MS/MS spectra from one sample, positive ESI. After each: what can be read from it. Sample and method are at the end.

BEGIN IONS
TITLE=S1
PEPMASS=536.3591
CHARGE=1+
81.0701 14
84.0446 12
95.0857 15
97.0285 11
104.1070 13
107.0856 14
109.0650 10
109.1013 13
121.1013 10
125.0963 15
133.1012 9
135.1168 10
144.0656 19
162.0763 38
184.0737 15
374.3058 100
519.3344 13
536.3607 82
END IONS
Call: Formula candidates: C30H50NO7+ 0.89. If C30H50NO7+: fragments: 519.3344 C30H47O7+, 374.3058 C24H40NO2+, 162.0763 C6H12NO4+, 135.1168 C10H15+, 125.0963 C8H13O+, 109.1013 C8H13+, 109.0650 C7H9O+, 107.0856 C8H11+, 97.0285 C5H5O2+, 95.0857 C7H11+, 81.0701 C6H9+. Mass differences fit NH3 to 519.3344, C6H10O5 to 374.3058. Elutes at 283 s.

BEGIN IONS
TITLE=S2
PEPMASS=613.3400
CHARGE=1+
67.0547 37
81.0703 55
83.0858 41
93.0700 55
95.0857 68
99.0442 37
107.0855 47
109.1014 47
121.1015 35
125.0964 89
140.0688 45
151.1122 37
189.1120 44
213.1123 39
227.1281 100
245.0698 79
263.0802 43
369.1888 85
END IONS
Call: Fragments with one fitting formula: 151.1122 C10H15O+, 125.0964 C8H13O+, 109.1014 C8H13+, 107.0855 C8H11+, 99.0442 C5H7O2+, 95.0857 C7H11+, 93.0700 C7H9+, 83.0858 C6H11+, 81.0703 C6H9+, 67.0547 C5H7+. Elutes at 272 s.

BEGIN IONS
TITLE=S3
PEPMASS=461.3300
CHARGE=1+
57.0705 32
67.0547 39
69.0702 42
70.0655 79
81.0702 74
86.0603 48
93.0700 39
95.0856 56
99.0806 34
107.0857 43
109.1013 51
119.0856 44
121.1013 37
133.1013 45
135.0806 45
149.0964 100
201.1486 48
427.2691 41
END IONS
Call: Fragments with one fitting formula: 149.0964 C10H13O+, 135.0806 C9H11O+, 119.0856 C9H11+, 109.1013 C8H13+, 107.0857 C8H11+, 99.0806 C6H11O+, 95.0856 C7H11+, 93.0700 C7H9+, 86.0603 C4H8NO+, 81.0702 C6H9+, 70.0655 C4H8N+, 69.0702 C5H9+, 67.0547 C5H7+, 57.0705 C4H9+. Elutes at 303 s.

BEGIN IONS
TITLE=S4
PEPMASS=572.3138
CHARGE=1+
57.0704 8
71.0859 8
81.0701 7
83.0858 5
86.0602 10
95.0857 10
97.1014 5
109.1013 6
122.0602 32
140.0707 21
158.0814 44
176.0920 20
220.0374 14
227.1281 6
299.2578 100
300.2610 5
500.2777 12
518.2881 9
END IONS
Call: Formula candidates: C32H47NO6P+ 0.21. Fragments with one fitting formula: 158.0814 C7H12NO3+, 109.1013 C8H13+, 97.1014 C7H13+, 95.0857 C7H11+, 86.0602 C4H8NO+, 83.0858 C6H11+, 81.0701 C6H9+, 71.0859 C5H11+, 57.0704 C4H9+. Elutes at 294 s.

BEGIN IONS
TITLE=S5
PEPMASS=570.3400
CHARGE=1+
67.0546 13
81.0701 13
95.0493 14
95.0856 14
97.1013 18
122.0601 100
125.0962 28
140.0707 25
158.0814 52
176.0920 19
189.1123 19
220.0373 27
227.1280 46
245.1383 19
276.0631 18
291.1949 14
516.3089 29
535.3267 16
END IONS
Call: Formula candidates: C26H53NO10P+ 0.34. Mass differences fit 3 H2O to 516.3089. Fragments with one fitting formula: 158.0814 C7H12NO3+, 97.1013 C7H13+, 95.0856 C7H11+, 95.0493 C6H7O+, 81.0701 C6H9+, 67.0546 C5H7+. Elutes at 309 s.

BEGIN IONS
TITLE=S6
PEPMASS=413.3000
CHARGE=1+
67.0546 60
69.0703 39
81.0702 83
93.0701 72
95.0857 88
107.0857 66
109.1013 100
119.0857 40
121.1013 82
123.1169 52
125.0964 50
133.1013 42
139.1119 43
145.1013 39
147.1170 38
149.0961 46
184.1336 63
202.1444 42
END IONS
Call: Formula candidates: C22H41N2O5+ 0.43. Fragments with one fitting formula: 147.1170 C11H15+, 145.1013 C11H13+, 139.1119 C9H15O+, 125.0964 C8H13O+, 123.1169 C9H15+, 119.0857 C9H11+, 109.1013 C8H13+, 107.0857 C8H11+, 95.0857 C7H11+, 93.0701 C7H9+, 81.0702 C6H9+, 69.0703 C5H9+, 67.0546 C5H7+. Elutes at 281 s.

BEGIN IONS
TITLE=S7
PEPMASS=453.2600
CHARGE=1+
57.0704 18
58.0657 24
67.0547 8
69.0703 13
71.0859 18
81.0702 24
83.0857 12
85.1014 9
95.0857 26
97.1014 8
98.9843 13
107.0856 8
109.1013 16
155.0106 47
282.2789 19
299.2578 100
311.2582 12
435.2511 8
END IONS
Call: Tentative composition C21H42O8P+. Likely class: Glycerophospholipids. (p = 0.70). Elutes at 298 s.
Annotated peaks: 57.0704 C4H9+ | 67.0547 C5H7+ | 69.0703 C5H9+ | 71.0859 C5H11+ | 81.0702 C6H9+ | 83.0857 C6H11+ | 85.1014 C6H13+ | 95.0857 C7H11+ | 97.1014 C7H13+ | 98.9843 H4O4P+ | 107.0856 C8H11+ | 109.1013 C8H13+ | 155.0106 C3H8O5P+ | 299.2578 C18H35O3+ | 311.2582 C19H35O3+ | 435.2511 C21H40O7P+ loss of H2O

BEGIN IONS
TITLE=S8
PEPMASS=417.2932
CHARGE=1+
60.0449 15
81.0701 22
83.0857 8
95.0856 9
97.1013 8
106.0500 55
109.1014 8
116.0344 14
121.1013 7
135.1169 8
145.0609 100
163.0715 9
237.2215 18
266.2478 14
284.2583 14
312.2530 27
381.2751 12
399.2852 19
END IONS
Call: Formula candidates: C17H37N8O4+ 0.42. Fragments with one fitting formula: 145.0609 C5H9N2O3+, 135.1169 C10H15+, 116.0344 C4H6NO3+, 109.1014 C8H13+, 106.0500 C3H8NO3+, 97.1013 C7H13+, 95.0856 C7H11+, 83.0857 C6H11+, 81.0701 C6H9+, 60.0449 C2H6NO+. Elutes at 303 s.

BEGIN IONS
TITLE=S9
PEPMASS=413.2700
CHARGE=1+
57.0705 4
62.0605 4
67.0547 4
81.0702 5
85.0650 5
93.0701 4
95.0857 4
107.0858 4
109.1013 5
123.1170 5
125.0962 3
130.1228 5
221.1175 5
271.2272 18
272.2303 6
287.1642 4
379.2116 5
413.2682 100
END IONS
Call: Fragments with one fitting formula: 130.1228 C7H16NO+, 125.0962 C8H13O+, 123.1170 C9H15+, 109.1013 C8H13+, 107.0858 C8H11+, 95.0857 C7H11+, 93.0701 C7H9+, 85.0650 C5H9O+, 81.0702 C6H9+, 67.0547 C5H7+, 62.0605 C2H8NO+, 57.0705 C4H9+. Elutes at 273 s.

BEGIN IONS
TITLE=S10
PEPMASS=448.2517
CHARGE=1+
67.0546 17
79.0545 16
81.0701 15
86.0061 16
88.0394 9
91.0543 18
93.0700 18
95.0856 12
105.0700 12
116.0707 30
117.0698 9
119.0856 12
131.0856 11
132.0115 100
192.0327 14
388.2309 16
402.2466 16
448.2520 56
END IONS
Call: Formula candidates: C25H38NO4S+ 0.89. Top candidate: [M+H]+ of C25H37NO4S. If C25H38NO4S+: assigned ions: 402.2466 C24H36NO2S+, 388.2309 C23H34NO2S+, 192.0327 C6H10NO4S+, 132.0115 C4H6NO2S+, 131.0856 C10H11+, 119.0856 C9H11+, 117.0698 C9H9+, 116.0707 C5H10NO2+, 105.0700 C8H9+, 95.0856 C7H11+, 93.0700 C7H9+, 91.0543 C7H7+, 88.0394 C3H6NO2+, 86.0061 C3H4NS+, 81.0701 C6H9+, 79.0545 C6H7+, 67.0546 C5H7+. Mass differences fit CH2O2 to 402.2466, C2H4O2 to 388.2309. Elutes at 295 s.

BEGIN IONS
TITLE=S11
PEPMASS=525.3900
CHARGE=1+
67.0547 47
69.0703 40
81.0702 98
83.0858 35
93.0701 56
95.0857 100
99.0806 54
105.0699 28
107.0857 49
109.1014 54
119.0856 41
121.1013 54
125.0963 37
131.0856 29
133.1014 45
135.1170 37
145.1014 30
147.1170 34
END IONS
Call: Formula candidates: C27H58O7P+ 0.13. Fragments with one fitting formula: 147.1170 C11H15+, 145.1014 C11H13+, 135.1170 C10H15+, 131.0856 C10H11+, 125.0963 C8H13O+, 119.0856 C9H11+, 109.1014 C8H13+, 107.0857 C8H11+, 105.0699 C8H9+, 99.0806 C6H11O+, 95.0857 C7H11+, 93.0701 C7H9+, 83.0858 C6H11+, 81.0702 C6H9+, 69.0703 C5H9+, 67.0547 C5H7+. Elutes at 299 s.

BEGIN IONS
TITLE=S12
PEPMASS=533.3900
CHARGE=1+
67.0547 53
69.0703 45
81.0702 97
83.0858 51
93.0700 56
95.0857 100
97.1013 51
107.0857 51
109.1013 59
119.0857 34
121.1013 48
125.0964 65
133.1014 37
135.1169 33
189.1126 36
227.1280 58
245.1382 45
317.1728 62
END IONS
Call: Fragments with one fitting formula: 135.1169 C10H15+, 125.0964 C8H13O+, 119.0857 C9H11+, 109.1013 C8H13+, 107.0857 C8H11+, 97.1013 C7H13+, 95.0857 C7H11+, 93.0700 C7H9+, 83.0858 C6H11+, 81.0702 C6H9+, 69.0703 C5H9+, 67.0547 C5H7+. Elutes at 304 s.

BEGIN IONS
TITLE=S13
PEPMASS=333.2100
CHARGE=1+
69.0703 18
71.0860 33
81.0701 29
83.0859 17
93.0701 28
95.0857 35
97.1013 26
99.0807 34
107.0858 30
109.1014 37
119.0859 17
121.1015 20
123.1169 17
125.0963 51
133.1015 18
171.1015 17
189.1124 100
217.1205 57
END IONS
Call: Fragments with one fitting formula: 125.0963 C8H13O+, 123.1169 C9H15+, 119.0859 C9H11+, 109.1014 C8H13+, 107.0858 C8H11+, 99.0807 C6H11O+, 97.1013 C7H13+, 95.0857 C7H11+, 93.0701 C7H9+, 83.0859 C6H11+, 81.0701 C6H9+, 71.0860 C5H11+, 69.0703 C5H9+. Elutes at 280 s.

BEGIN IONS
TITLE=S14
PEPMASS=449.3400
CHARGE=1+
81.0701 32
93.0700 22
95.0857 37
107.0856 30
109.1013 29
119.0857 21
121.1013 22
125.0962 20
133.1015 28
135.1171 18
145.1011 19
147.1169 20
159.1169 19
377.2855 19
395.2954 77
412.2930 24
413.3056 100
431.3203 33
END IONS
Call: Fragments with one fitting formula: 159.1169 C12H15+, 147.1169 C11H15+, 145.1011 C11H13+, 135.1171 C10H15+, 119.0857 C9H11+, 109.1013 C8H13+, 107.0856 C8H11+, 95.0857 C7H11+, 93.0700 C7H9+, 81.0701 C6H9+. Elutes at 282 s.

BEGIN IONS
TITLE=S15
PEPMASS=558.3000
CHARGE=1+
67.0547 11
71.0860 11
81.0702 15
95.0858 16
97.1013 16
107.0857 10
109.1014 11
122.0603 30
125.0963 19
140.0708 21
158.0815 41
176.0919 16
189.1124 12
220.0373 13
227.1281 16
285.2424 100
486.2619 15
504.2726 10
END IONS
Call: Fragments with one fitting formula: 158.0815 C7H12NO3+, 140.0708 C7H10NO2+, 125.0963 C8H13O+, 122.0603 C7H8NO+, 109.1014 C8H13+, 107.0857 C8H11+, 97.1013 C7H13+, 95.0858 C7H11+, 81.0702 C6H9+, 71.0860 C5H11+, 67.0547 C5H7+. Elutes at 288 s.

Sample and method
Organism: Homo sapiens
Instrument: Q Exactive
Sample metadata: clinical group: healthy; method: C18 positive ESI, Q Exactive; extract: ethanol-water (9:1); material: feces
Data set: Amerindians UrbanizationGradient
Repository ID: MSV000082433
